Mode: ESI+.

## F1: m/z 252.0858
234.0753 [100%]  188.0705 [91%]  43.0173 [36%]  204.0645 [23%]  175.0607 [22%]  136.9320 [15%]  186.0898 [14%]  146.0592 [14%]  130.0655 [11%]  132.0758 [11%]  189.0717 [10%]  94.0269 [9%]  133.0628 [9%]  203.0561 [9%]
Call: Main product ions: 234.0753 C12H12NO4+, 188.0705 C11H10NO2+. Likely formula C12H13NO5 ([M+H]+, ion C12H14NO5+). Estimated probability 0.82. RT = 45 s

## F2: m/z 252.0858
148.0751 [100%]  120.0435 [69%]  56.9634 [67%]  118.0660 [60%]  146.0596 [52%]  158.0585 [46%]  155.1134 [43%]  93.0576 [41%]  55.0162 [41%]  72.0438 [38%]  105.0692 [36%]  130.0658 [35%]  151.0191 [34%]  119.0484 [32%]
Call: Ion formula probably C12H14NO5+. Estimated probability 0.60. RT = 45 s

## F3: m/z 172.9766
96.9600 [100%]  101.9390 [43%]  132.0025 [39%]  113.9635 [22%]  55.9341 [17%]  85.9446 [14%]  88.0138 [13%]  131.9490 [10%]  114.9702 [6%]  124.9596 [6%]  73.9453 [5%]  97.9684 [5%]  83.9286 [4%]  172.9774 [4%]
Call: Likely inorganic or metal-containing ion. Estimated probability 0.80. RT = 46 s

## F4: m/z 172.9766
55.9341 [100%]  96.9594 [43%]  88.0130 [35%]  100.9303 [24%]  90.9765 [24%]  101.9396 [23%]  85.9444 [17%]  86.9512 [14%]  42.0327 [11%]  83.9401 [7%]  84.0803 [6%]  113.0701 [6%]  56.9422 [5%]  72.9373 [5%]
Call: Likely inorganic or metal-containing ion. Estimated probability 0.80. RT = 46 s

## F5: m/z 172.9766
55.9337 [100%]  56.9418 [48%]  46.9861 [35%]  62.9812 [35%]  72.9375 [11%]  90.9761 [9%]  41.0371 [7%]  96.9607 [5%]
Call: Likely inorganic or metal-containing ion. Estimated probability 0.80. RT = 46 s

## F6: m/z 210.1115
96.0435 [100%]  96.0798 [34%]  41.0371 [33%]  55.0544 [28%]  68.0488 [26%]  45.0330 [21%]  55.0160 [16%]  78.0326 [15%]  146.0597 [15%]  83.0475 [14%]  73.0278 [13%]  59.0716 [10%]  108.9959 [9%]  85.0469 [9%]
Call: Main product ions: 96.0798 C6H10N+, 96.0435 C5H6NO+, 55.0544 C4H7+, 41.0371 C3H5+. Likely formula C11H15NO3 ([M+H]+, ion C11H16NO3+). Estimated probability 0.84. RT = 46 s

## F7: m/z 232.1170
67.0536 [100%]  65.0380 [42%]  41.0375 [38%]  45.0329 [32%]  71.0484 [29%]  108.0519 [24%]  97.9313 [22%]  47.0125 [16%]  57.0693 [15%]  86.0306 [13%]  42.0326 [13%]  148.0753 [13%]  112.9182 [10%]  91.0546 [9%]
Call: Likely formula C10H17NO5 ([M+H]+, ion C10H18NO5+). A better scan would help confirm this. Estimated probability 0.90. RT = 47 s.
Chance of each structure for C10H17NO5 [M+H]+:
0.14 CC(=CC(=O)N(O)CCCC(=O)O)CCO (in silico)
0.86 not listed

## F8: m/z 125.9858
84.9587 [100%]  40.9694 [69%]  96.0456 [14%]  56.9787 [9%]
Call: Likely inorganic or metal-containing ion. A better scan would help confirm this. Estimated probability 0.78. RT = 48 s

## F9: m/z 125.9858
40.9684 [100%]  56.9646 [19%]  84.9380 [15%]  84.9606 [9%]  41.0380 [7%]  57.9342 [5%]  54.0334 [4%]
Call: Likely inorganic or metal-containing ion. Estimated probability 0.80. RT = 48 s

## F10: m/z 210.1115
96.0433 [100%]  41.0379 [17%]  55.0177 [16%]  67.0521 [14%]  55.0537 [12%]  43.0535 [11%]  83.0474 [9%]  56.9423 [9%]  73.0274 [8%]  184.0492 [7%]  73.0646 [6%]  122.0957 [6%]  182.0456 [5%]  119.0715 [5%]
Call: Assigned ions: 96.0433 C5H6NO+, 55.0177 C3H3O+, 41.0379 C3H5+. Ion formula probably C11H16NO3+. Estimated probability 0.59. RT = 48 s.
Chance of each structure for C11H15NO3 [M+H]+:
0.06 6-(4-oxo-1-pyridinyl)hexanoic acid, O=C(O)CCCCCn1ccc(=O)cc1
0.06 6-pyridin-3-yloxyhexanoic acid, O=C(O)CCCCCOc1cccnc1
0.03 6-pyridin-4-yloxyhexanoic acid, O=C(O)CCCCCOc1ccncc1
0.85 not listed

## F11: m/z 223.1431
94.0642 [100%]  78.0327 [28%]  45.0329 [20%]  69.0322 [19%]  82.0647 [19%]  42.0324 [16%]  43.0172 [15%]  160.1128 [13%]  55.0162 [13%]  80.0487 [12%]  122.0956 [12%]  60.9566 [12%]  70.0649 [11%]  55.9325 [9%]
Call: Assigned ions: 94.0642 C6H8N+, 78.0327 C5H4N+, 45.0329 C2H5O+. Ion formula probably C12H19N2O2+. Estimated probability 0.60. RT = 49 s

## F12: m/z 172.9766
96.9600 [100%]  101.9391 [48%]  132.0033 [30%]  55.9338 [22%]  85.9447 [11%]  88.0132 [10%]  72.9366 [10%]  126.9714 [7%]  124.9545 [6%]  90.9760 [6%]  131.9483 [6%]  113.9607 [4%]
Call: Likely inorganic or metal-containing ion. Estimated probability 0.80. RT = 50 s

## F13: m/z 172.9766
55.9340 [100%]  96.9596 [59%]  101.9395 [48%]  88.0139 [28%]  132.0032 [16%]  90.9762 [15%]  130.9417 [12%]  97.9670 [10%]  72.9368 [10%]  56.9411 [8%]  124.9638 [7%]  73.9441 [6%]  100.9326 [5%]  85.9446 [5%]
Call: Likely inorganic or metal-containing ion. Estimated probability 0.80. RT = 50 s

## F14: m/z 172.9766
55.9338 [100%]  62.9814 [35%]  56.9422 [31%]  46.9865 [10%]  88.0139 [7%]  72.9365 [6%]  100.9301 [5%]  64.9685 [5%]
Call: Likely inorganic or metal-containing ion. Estimated probability 0.80. RT = 50 s

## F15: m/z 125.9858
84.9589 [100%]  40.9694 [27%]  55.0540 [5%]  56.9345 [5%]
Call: Likely inorganic or metal-containing ion. Estimated probability 0.80. RT = 50 s

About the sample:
Organism or sample type: Penicillium atrosanguineum
MS platform: 6545 Q-TOF LC/MS
This injection: medium: MEA-OX; time: 11 days; genotype: wild type; extract: methanol 1:1; strain: 34669
Title: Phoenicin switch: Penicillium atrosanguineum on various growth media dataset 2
